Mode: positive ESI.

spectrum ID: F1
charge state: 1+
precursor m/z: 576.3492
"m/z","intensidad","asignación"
"70.065","40","C4H8N+"
"72.081","33","C4H10N+"
"86.096","41","C5H12N+"
"100.112","28","C6H14N+"
"112.087","30","C5H10N3+"
"114.091","29","C6H12NO+"
"115.087","33","C5H11N2O+"
"128.107","31","C7H14NO+"
"142.086","37","C7H12NO2+"
"156.102","25","C8H14NO2+"
"166.086","7","C9H12NO2+"
"211.156","7","C10H19N4O+"
"225.171","10","C11H21N4O+"
"286.237","11","C16H32NO3+"
"298.186","17","C13H24N5O3+"
"312.202","13","C14H26N5O3+"
"429.282","11","C19H37N6O5+"
"576.351","100","C28H46N7O6+ (precursor)"
//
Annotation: C28H46N7O6+; most likely C28H45N7O6 as [M+H]+. No structure assigned. This scan alone may not settle the call. (p = 0.91). Retention 2.7 min.

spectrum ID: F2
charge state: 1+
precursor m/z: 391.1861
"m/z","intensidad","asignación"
"71.086","4",""
"94.065","4",""
"130.065","25","C9H8N+"
"132.044","16","C8H6NO+"
"146.060","4","C9H8NO+"
"149.023","21","C8H5O3+"
"157.076","15","C10H9N2+"
"158.060","46","C10H8NO+"
"174.055","4",""
"175.087","37","C10H11N2O+"
"201.066","3",""
"202.050","4","C11H8NO3+"
"219.077","100","C11H11N2O3+"
"220.080","6",""
"311.175","5","C19H23N2O2+ loss of CH4O4"
"329.186","4","C19H25N2O3+ loss of CH2O3"
//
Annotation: Tentative composition C20H27N2O6+. This scan alone may not settle the call. (p = 0.76). Retention 2.7 min.

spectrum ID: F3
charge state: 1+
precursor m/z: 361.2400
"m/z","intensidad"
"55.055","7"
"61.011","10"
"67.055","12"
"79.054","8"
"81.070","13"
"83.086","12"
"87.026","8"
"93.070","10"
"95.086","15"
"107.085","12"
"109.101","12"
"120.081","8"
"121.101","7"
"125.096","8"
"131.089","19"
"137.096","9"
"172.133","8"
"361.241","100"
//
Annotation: By mass alone: 121.101 C9H13+, 120.081 C8H10N+, 109.101 C8H13+, 107.085 C8H11+, 95.086 C7H11+, 93.070 C7H9+, 83.086 C6H11+, 81.070 C6H9+, 79.054 C6H7+, 67.055 C5H7+, 55.055 C4H7+. Retention 2.7 min.

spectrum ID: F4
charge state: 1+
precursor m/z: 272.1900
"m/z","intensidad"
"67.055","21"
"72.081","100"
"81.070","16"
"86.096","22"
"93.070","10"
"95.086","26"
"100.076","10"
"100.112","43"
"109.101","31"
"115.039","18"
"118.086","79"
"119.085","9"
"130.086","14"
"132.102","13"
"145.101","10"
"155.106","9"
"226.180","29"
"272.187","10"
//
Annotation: By mass alone: 109.101 C8H13+, 100.112 C6H14N+, 95.086 C7H11+, 93.070 C7H9+, 86.096 C5H12N+, 81.070 C6H9+, 72.081 C4H10N+, 67.055 C5H7+. Retention 2.8 min.

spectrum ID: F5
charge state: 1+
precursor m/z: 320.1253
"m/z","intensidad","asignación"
"67.055","3",""
"81.070","4","C6H9+"
"86.097","43","C5H12N+"
"95.086","4","C7H11+"
"105.070","10","C8H9+"
"109.101","3",""
"120.081","80","C8H10N+"
"122.096","9","C8H12N+"
"132.102","30","C6H14NO2+"
"133.101","3",""
"145.101","3",""
"162.091","50","C10H12NO+"
"172.096","5","C8H14NO3+"
"190.086","10","C11H12NO2+"
"302.175","3",""
"302.212","3",""
"303.147","4",""
"320.126","100","C18H19NNaO3+ (precursor)"
//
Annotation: C18H19NNaO3+; most likely C18H19NO3 as [M+Na]+. No structure assigned. Another ion of the same compound would help confirm this. (p = 0.78). Retention 2.9 min.

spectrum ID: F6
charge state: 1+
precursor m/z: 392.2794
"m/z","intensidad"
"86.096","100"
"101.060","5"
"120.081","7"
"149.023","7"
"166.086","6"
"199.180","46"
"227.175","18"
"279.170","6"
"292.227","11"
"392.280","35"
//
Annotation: By mass alone: 120.081 C8H10N+, 86.096 C5H12N+. Retention 2.9 min.

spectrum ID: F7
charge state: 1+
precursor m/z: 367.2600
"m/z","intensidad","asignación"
"67.055","2",""
"81.070","3","C6H9+"
"93.070","2",""
"95.060","23","C5H7N2+"
"95.086","2",""
"151.123","9","C9H15N2+"
"165.139","36","C10H17N2+"
"179.118","31","C10H15N2O+"
"191.118","4","C11H15N2O+"
"193.134","7","C11H17N2O+"
"293.222","3","C17H29N2O2+ loss of C3H6O2"
"306.206","2",""
"317.222","10","C19H29N2O2+ loss of CH6O2"
"335.233","65","C19H31N2O3+ loss of CH4O"
"336.236","6",""
"349.200","3",""
"349.249","4","C20H33N2O3+ loss of H2O"
"367.260","100","C20H35N2O4+ (precursor)"
//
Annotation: Tentative composition C20H35N2O4+. (p = 0.58). Retention 2.9 min.
Structure candidates for C20H34N2O4 [M+H]+, most likely first: COC(=O)C=CCCCCC1CNC(=O)N1CCC(O)C1CCCCC1 (0.22); COC(=O)C=CCCCCC1CN(CCC(O)C2CCCCC2)C(=O)N1 (0.13); CCCCCCC1CCC2(NC(=O)NC2=O)C1CCCCCCC(=O)O (0.10); something else (0.55)

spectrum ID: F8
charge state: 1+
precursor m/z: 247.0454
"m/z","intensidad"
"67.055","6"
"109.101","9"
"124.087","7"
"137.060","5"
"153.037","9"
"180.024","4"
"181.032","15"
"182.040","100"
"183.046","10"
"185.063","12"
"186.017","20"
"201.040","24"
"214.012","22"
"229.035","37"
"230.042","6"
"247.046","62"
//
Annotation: Candidate ion formulas, none certain: C10H15O3S2+ 0.46. Losses from the precursor: H2O to 229.035, CH2O2 to 201.040. Retention 2.9 min.

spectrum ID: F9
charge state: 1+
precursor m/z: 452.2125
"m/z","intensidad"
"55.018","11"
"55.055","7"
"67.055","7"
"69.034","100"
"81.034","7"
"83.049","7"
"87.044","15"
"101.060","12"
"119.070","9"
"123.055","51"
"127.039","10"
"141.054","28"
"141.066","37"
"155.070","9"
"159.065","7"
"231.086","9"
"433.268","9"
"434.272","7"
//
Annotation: By mass alone: 141.066 C6H9N2O2+, 119.070 C5H11O3+, 101.060 C5H9O2+, 87.044 C4H7O2+, 83.049 C5H7O+, 81.034 C5H5O+, 69.034 C4H5O+, 67.055 C5H7+, 55.055 C4H7+, 55.018 C3H3O+. Retention 3.0 min.

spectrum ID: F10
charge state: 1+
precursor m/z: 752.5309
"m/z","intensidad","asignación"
"67.055","13","C5H7+"
"81.070","11","C6H9+"
"83.086","8","C6H11+"
"93.070","9","C7H9+"
"109.101","21","C8H13+"
"125.096","12","C8H13O+"
"135.117","9","C10H15+"
"149.133","11","C11H17+"
"151.112","8","C10H15O+"
"155.107","33","C9H15O2+"
"173.117","100","C9H17O3+"
"189.112","19","C9H17O4+"
"195.138","49","C12H19O2+"
"213.148","40","C12H21O3+"
"277.216","42","C18H29O2+"
"295.226","44","C18H31O3+"
"312.253","13","C18H34NO3+"
"399.163","9","C19H27O9+"
//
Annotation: Tentative composition C42H74NO10+. (p = 0.69). Retention 3.1 min.
Structure candidates for C42H70O10 [M+NH4]+, most likely first: 17-Epi-deoxy(O-8)-salinomycin, CCC(C(=O)O)C1CCC(C)C(C(C)C(O)C(C)C(=O)C(CC)C2OC3(C=CCC4(CCC(C)(C5CCC(O)(CC)C(C)O5)O4)O3)C(C)CC2C)O1 (0.24); CCC(C=O)C1CCC(C)C(C(C)C(O)C(C)C(=O)C(CC)C2OC3(C=CC(O)C4(CCC(C)(C5CCC(O)(CC)C(C)O5)O4)O3)C(C)CC2C)O1 (0.08); CCC(CC(C)C(O)C(C)C1OC(C(CC)C(=O)O)CCC1C)C1OC2(C=CC(=O)C3(CCC(C)(C4CCC(O)(CC)C(C)O4)O3)O2)C(C)CC1C (0.05); CCC1CCC(C2(C)CCC3(O2)OC2(CCC3=O)OC(C(CC)C(=O)C(C)C(O)C(C)C3OC(C(CC)C(=O)O)CCC3C)C(C)CC2C)OC1C (0.04); CCC(C(=O)O)C1CCC(C)C(C(C)CC(C)C(=O)C(CC)C2OC3(OC4(C=CC3O)CCC(C)(C3CCC(O)(CC)C(C)O3)O4)C(C)CC2C)O1 (0.03); something else (0.56)

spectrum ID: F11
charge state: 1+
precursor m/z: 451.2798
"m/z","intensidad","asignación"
"55.055","4","C4H7+"
"67.055","4","C5H7+"
"69.034","5","C4H5O+"
"74.097","70","C4H12N+"
"75.100","4",""
"81.034","9","C5H5O+"
"81.070","5","C6H9+"
"83.086","6","C6H11+"
"91.054","4","C7H7+"
"95.049","4","C6H7O+"
"97.101","5","C7H13+"
"121.065","8","C8H9O+"
"123.055","37","C6H7N2O+"
"125.096","4","C8H13O+"
"141.066","26","C6H9N2O2+"
"164.107","3","C10H14NO+"
"433.267","11",""
"451.278","100","C24H39N2O6+ (precursor)"
//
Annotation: Tentative composition C24H39N2O6+. (p = 0.77). Retention 3.1 min.
Structure candidates for C24H35NO6 [M+NH4]+, most likely first: Aranorosin-2-methyl ether, CCCCCCC(C)C=C(C)C=CC(=O)NC1CC2(OC1OC)C1OC1C(=O)C1OC12 (0.14); something else (0.86)

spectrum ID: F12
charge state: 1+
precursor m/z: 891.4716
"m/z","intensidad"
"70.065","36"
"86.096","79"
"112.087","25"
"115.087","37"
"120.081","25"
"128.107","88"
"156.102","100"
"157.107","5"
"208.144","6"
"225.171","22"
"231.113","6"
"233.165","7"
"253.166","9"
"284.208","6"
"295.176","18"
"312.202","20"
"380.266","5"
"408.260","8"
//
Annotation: By mass alone: 156.102 C8H14NO2+, 120.081 C8H10N+, 115.087 C5H11N2O+, 112.087 C5H10N3+, 86.096 C5H12N+, 70.065 C4H8N+. Retention 3.1 min.

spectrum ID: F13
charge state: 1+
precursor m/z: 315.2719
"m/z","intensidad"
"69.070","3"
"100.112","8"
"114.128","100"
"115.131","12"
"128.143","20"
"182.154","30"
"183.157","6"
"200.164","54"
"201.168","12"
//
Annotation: C18H36NO3+; most likely C18H35NO3 as [M+H]+. No structure assigned. What was isolated is the M+1 isotope of that ion. (p = 0.70). Retention 3.1 min.

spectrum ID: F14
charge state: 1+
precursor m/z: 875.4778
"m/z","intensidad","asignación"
"70.065","34","C4H8N+"
"86.096","69","C5H12N+"
"112.087","25","C5H10N3+"
"115.087","38","C5H11N2O+"
"120.081","20","C8H10N+"
"128.107","85","C7H14NO+"
"156.102","100","C8H14NO2+"
"157.107","5",""
"175.087","7","C10H11N2O+"
"208.144","6","C11H18N3O+"
"221.092","8","C11H13N2O3+"
"225.171","21","C11H21N4O+"
"233.165","5","C14H21N2O+"
"253.166","10","C12H21N4O2+"
"284.207","8","C13H26N5O2+"
"295.176","18",""
"312.202","21",""
"408.260","8",""
//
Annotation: Tentative composition C44H63N10O9+. Class: Carboxylic acids and derivatives. (p = 0.84). Retention 3.1 min.

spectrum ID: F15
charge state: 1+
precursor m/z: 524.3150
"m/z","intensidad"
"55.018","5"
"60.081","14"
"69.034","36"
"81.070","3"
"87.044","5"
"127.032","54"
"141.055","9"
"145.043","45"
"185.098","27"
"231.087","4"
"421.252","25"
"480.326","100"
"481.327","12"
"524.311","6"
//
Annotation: Candidate ion formulas, none certain: C27H46N3O5S+ 0.27. Losses from the precursor: CO2 to 480.326. By mass alone: 141.055 C7H9O3+, 69.034 C4H5O+, 60.081 C3H10N+, 55.018 C3H3O+. Retention 3.1 min.

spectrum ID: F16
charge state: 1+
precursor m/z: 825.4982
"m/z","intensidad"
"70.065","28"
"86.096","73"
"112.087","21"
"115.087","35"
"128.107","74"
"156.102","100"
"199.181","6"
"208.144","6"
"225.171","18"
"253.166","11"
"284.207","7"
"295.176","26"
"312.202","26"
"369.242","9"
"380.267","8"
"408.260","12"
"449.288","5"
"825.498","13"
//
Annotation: By mass alone: 156.102 C8H14NO2+, 115.087 C5H11N2O+, 112.087 C5H10N3+, 86.096 C5H12N+, 70.065 C4H8N+. Retention 3.2 min.

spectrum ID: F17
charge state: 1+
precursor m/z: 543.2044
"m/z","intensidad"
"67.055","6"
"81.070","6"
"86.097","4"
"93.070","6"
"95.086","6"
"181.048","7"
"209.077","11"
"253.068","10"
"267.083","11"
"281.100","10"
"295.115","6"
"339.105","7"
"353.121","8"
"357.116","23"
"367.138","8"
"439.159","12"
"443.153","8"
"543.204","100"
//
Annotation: By mass alone: 95.086 C7H11+, 93.070 C7H9+, 86.097 C5H12N+, 81.070 C6H9+, 67.055 C5H7+. Retention 3.4 min.

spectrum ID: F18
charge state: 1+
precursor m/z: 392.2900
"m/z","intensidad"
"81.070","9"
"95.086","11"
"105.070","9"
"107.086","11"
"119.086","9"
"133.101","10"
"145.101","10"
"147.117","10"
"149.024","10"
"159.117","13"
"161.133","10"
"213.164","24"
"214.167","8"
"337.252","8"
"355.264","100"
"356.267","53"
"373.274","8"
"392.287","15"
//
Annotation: By mass alone: 161.133 C12H17+, 159.117 C12H15+, 147.117 C11H15+, 145.101 C11H13+, 133.101 C10H13+, 119.086 C9H11+, 107.086 C8H11+, 105.070 C8H9+, 95.086 C7H11+, 81.070 C6H9+. Retention 3.4 min.

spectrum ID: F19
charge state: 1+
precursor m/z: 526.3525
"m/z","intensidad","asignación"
"72.081","5","C4H10N+"
"81.070","8","C6H9+"
"95.085","8","C7H11+"
"109.101","6","C8H13+"
"121.065","100","C8H9O+"
"138.091","53","C8H12NO+"
"140.068","5",""
"159.117","8","C12H15+"
"220.133","10","C13H18NO2+"
"335.237","9","C24H31O+"
"379.260","6",""
"393.276","5",""
"472.322","5","C32H42NO2+ loss of 3 H2O"
"490.331","10","C32H44NO3+ loss of 2 H2O"
"493.364","8",""
"507.378","6",""
"508.339","26",""
"526.349","17","C32H48NO5+ (precursor)"
//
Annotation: C32H48NO5+; most likely C32H47NO5 as [M+H]+. No structure assigned. (p = 0.77). Retention 3.5 min.
Structure candidates for C32H47NO5 [M+H]+, most likely first: CC(CCC(=O)NCCc1ccc(O)cc1)C1CCC2C3C(=O)C(O)C4CC(O)CCC4(C)C3CCC12C (in silico) (0.10); something else (0.90)

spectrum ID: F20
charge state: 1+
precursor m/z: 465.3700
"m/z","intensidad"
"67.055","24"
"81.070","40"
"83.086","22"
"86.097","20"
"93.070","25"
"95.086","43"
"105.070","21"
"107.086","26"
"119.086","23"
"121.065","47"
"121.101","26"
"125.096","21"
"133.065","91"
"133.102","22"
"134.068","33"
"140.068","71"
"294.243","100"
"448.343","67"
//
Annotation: Losses from the precursor: NH3 to 448.343. By mass alone: 133.102 C10H13+, 125.096 C8H13O+, 121.101 C9H13+, 121.065 C8H9O+, 119.086 C9H11+, 107.086 C8H11+, 105.070 C8H9+, 95.086 C7H11+, 93.070 C7H9+, 86.097 C5H12N+, 83.086 C6H11+, 81.070 C6H9+, 67.055 C5H7+. Retention 3.5 min.

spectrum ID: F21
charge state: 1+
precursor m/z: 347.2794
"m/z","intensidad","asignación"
"67.055","22","C5H7+"
"69.070","15","C5H9+"
"71.086","10","C5H11+"
"81.070","33","C6H9+"
"83.086","11","C6H11+"
"93.070","12","C7H9+"
"95.086","34","C7H11+"
"107.086","12","C8H11+"
"109.101","24","C8H13+"
"121.101","14","C9H13+"
"123.117","12","C9H15+"
"125.096","12","C8H13O+"
"135.117","9","C10H15+"
"155.107","10","C9H15O2+"
"173.118","22","C9H17O3+"
"279.232","21","C18H31O2+ loss of CH8O3"
"329.172","100",""
"330.175","14",""
//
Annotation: C19H39O5+; most likely C19H38O5 as [M+H]+. No structure assigned. Class: Fatty Acyls. (p = 0.89). Retention 3.5 min.

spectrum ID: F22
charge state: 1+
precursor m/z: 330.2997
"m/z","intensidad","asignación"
"67.055","32","C5H7+"
"69.070","24","C5H9+"
"81.070","33","C6H9+"
"83.086","16","C6H11+"
"91.054","18","C7H7+"
"93.070","13","C7H9+"
"95.086","62","C7H11+"
"109.101","52","C8H13+"
"113.096","15","C7H13O+"
"119.085","14","C9H11+"
"121.101","13","C9H13+"
"133.101","15","C10H13+"
"154.123","52","C9H16NO+"
"155.107","39","C9H15O2+"
"161.132","23","C12H17+"
"173.117","100","C9H17O3+"
"179.143","18","C12H19O+"
"279.231","40",""
//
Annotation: Tentative composition C19H40NO3+. (p = 0.55). Retention 3.6 min.

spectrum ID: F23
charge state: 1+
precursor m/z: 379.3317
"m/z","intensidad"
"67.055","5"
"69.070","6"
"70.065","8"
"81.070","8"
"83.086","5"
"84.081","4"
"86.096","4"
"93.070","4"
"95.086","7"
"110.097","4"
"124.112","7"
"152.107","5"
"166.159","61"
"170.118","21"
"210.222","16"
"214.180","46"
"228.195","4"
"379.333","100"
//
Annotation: Candidate ion formulas, none certain: C23H43N2O2+ 0.71. Top candidate: [M+H]+ of C23H42N2O2. Assuming C23H43N2O2+: fragment formulas: 228.195 C13H26NO2+, 214.180 C12H24NO2+, 210.222 C14H28N+, 170.118 C9H16NO2+, 166.159 C11H20N+, 152.107 C9H14NO+, 124.112 C8H14N+, 110.097 C7H12N+, 95.086 C7H11+, 93.070 C7H9+, 86.096 C5H12N+, 84.081 C5H10N+, 83.086 C6H11+, 81.070 C6H9+, 70.065 C4H8N+, 69.070 C5H9+, 67.055 C5H7+. Retention 3.6 min.

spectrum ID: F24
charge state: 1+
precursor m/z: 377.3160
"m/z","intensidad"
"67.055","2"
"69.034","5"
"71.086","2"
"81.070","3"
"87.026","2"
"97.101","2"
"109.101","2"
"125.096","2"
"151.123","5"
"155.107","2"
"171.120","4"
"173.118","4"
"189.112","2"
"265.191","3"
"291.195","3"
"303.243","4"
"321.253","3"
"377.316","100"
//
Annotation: Candidate ion formulas, none certain: C23H41N2O2+ 0.84. Top candidate: [M+H]+ of C23H40N2O2. Assuming C23H41N2O2+: fragment formulas: 321.253 C19H33N2O2+, 303.243 C19H31N2O+, 265.191 C15H25N2O2+, 155.107 C9H15O2+, 151.123 C9H15N2+, 125.096 C8H13O+, 109.101 C8H13+, 97.101 C7H13+, 81.070 C6H9+, 71.086 C5H11+, 69.034 C4H5O+, 67.055 C5H7+. Losses from the precursor: C4H8 to 321.253. Retention 3.7 min.

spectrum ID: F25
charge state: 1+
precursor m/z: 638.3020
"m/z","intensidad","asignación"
"55.055","3",""
"69.034","100","C4H5O+"
"83.049","9","C5H7O+"
"87.044","8","C4H7O2+"
"101.060","7","C5H9O2+"
"119.070","3",""
"141.055","15","C7H9O3+"
"155.070","26","C8H11O3+"
"173.081","3",""
"227.092","3",""
"245.102","6","C11H17O6+"
"331.139","4",""
"335.218","4",""
//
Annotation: [M+NH4]+ of C28H44O15, probably CC(O)CC(=O)OC(C)CC(=O)OC(C)CC(=O)OC(C)CC(=O)OC(C)CC(=O)OC(C)CC(=O)OC(C)CC(=O)O. Class: Carboxylic acids and derivatives. (p = 0.74). Retention 3.8 min.
Structure candidates for C28H44O15 [M+NH4]+, most likely first: CC(O)CC(=O)OC(C)CC(=O)OC(C)CC(=O)OC(C)CC(=O)OC(C)CC(=O)OC(C)CC(=O)OC(C)CC(=O)O (0.74); something else (0.26)

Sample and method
Source given for the study: environmental samples
Acquired on: Q Exactive
Preparation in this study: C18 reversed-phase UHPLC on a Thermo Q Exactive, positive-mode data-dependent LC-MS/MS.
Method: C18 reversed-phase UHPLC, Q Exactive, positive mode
Study: EMP 500 Metabolomics
Accession: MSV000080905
